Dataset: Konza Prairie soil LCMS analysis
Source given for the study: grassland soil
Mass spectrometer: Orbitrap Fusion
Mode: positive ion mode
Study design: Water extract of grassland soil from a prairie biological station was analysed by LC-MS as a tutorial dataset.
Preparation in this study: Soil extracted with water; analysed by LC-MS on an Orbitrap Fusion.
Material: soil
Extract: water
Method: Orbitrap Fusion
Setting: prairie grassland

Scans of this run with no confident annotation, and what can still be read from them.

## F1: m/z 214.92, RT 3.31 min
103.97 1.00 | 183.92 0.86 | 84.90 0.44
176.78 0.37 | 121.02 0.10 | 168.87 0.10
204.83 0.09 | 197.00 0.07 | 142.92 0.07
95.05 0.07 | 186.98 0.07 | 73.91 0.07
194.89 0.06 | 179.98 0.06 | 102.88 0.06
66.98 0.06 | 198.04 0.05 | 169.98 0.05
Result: Reads as inorganic or metal-containing ion. (p = 0.65)

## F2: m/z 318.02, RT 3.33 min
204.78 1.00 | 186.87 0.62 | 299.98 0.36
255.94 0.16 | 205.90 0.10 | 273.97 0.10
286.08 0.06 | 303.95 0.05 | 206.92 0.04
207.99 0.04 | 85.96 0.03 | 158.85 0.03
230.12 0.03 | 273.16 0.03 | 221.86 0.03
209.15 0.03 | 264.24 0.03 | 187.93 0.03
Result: Reads as inorganic or metal-containing ion. (p = 0.65)

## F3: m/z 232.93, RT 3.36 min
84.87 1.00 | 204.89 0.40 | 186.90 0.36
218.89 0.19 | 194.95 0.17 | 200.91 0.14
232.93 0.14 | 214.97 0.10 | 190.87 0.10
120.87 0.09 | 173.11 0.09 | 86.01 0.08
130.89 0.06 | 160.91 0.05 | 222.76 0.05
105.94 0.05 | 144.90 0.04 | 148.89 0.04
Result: Reads as inorganic or metal-containing ion. (p = 0.65)

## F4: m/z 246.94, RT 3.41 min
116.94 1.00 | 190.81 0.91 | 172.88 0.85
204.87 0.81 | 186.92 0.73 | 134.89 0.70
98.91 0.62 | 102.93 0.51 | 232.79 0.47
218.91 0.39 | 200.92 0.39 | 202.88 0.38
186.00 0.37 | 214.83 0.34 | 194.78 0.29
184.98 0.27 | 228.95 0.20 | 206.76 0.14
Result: Reads as inorganic or metal-containing ion. (p = 0.65)

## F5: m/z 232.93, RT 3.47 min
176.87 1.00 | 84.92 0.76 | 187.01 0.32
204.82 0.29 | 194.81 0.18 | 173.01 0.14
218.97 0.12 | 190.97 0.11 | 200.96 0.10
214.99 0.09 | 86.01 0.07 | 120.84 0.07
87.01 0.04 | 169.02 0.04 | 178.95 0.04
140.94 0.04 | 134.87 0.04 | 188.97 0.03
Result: Reads as inorganic or metal-containing ion. (p = 0.65)

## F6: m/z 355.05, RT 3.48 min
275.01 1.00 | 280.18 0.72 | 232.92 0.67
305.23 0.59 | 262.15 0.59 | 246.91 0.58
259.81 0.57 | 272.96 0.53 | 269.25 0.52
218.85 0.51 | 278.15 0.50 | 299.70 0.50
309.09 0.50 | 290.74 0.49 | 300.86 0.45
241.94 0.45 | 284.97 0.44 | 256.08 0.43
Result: Reads as inorganic or metal-containing ion. (p = 0.65)

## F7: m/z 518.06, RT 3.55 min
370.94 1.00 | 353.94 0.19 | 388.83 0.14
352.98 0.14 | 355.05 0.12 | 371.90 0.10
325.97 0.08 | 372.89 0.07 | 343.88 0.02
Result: Reads as inorganic or metal-containing ion. (p = 0.65)

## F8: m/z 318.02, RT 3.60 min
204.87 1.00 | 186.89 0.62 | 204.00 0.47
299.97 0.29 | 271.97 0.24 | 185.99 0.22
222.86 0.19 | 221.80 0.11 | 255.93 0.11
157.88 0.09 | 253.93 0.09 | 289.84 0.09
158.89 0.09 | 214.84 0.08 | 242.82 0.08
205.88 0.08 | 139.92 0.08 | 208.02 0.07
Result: Reads as inorganic or metal-containing ion. (p = 0.65)

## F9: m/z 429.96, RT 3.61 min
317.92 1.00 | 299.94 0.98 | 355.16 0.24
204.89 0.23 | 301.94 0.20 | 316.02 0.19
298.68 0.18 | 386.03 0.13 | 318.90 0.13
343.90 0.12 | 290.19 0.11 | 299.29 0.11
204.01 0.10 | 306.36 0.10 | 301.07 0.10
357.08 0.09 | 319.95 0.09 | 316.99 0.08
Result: Reads as inorganic or metal-containing ion. (p = 0.65)

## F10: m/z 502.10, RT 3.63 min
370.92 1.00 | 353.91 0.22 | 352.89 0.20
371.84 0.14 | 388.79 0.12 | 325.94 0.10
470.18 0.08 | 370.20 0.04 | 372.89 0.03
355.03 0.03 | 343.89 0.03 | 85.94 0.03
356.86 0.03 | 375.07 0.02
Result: Reads as inorganic or metal-containing ion. (p = 0.65)

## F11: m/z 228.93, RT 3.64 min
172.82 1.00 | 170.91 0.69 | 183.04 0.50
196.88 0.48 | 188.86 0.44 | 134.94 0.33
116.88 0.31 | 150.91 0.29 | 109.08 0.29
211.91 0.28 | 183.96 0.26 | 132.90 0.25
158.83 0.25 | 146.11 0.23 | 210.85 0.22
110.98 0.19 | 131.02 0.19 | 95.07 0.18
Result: Reads as inorganic or metal-containing ion. (p = 0.65)

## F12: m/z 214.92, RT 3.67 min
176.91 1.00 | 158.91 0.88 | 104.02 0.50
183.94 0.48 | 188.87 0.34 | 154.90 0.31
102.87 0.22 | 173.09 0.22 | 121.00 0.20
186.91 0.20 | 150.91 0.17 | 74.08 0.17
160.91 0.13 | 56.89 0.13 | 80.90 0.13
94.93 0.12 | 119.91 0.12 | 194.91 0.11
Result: Reads as inorganic or metal-containing ion. (p = 0.65)

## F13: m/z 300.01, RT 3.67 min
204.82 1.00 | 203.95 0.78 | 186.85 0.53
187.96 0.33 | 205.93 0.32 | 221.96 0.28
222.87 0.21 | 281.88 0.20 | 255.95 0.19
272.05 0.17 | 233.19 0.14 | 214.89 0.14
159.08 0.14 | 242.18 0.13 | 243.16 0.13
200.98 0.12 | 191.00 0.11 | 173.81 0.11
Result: Reads as inorganic or metal-containing ion. (p = 0.65)

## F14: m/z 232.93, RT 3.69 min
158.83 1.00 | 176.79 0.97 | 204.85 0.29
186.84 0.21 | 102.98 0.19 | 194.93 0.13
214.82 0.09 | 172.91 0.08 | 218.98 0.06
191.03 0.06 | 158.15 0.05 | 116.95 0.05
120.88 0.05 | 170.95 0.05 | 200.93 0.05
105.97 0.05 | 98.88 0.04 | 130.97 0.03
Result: Reads as inorganic or metal-containing ion. (p = 0.65)

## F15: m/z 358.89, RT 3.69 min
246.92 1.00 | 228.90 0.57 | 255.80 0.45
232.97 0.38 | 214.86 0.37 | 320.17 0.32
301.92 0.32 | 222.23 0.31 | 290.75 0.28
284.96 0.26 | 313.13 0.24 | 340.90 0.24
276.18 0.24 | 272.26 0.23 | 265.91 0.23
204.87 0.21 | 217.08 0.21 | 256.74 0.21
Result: Reads as inorganic or metal-containing ion. (p = 0.65)

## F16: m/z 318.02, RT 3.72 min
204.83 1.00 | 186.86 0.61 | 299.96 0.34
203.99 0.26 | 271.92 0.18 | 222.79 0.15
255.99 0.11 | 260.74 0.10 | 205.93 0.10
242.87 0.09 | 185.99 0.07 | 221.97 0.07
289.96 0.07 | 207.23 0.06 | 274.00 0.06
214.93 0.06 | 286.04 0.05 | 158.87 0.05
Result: Reads as inorganic or metal-containing ion. (p = 0.65)

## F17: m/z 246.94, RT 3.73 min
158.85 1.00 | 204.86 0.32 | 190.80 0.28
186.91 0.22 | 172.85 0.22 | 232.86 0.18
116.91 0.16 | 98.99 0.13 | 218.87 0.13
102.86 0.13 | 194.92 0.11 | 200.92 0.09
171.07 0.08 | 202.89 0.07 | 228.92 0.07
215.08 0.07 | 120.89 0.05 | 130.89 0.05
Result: Reads as inorganic or metal-containing ion. (p = 0.65)

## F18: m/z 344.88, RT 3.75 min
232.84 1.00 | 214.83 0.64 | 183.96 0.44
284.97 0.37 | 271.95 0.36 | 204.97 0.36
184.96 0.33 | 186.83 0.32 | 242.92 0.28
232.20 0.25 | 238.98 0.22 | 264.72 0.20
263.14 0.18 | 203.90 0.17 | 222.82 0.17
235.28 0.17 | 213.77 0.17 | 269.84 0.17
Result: Reads as inorganic or metal-containing ion. (p = 0.65)

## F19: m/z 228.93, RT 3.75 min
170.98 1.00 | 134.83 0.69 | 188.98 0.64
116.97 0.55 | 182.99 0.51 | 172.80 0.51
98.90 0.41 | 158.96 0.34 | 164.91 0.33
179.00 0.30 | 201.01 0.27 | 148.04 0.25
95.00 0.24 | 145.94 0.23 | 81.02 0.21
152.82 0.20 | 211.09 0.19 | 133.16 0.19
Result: Reads as inorganic or metal-containing ion. (p = 0.65)

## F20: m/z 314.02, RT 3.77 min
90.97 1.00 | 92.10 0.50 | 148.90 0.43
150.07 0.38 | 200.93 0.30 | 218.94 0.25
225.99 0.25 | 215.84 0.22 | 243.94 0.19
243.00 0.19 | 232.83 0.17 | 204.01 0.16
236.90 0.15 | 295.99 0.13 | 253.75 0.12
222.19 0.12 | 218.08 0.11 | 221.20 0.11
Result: Reads as inorganic or metal-containing ion. (p = 0.65)

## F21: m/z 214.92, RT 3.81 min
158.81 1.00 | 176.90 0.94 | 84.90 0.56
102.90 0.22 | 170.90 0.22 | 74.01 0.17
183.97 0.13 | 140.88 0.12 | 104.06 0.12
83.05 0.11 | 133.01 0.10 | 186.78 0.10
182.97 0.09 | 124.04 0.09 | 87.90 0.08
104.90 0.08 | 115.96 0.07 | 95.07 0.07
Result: Reads as inorganic or metal-containing ion. (p = 0.65)

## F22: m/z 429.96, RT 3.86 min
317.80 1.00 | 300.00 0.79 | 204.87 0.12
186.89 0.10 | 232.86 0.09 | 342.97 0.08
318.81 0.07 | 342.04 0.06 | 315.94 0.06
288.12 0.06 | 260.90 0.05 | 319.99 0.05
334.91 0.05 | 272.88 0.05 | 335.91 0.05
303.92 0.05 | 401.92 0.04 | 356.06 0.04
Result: Reads as inorganic or metal-containing ion. (p = 0.65)

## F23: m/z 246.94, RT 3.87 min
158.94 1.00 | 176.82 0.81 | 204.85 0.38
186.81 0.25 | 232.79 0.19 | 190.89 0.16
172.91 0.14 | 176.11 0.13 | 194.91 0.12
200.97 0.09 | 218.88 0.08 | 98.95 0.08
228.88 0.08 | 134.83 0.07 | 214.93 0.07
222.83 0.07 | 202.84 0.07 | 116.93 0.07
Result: Reads as inorganic or metal-containing ion. (p = 0.65)

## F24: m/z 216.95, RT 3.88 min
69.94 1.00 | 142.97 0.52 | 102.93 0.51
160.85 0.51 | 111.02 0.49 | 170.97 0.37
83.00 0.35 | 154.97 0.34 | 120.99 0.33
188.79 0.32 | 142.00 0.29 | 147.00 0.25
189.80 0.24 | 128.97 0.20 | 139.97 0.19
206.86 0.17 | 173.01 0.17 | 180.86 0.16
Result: Reads as inorganic or metal-containing ion. (p = 0.65)

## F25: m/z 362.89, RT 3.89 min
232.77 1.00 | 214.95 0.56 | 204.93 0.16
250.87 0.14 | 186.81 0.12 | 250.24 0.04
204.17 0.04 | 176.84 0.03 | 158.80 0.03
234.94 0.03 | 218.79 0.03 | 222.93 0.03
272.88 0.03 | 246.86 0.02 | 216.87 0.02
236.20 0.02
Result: Reads as inorganic or metal-containing ion. (p = 0.65)
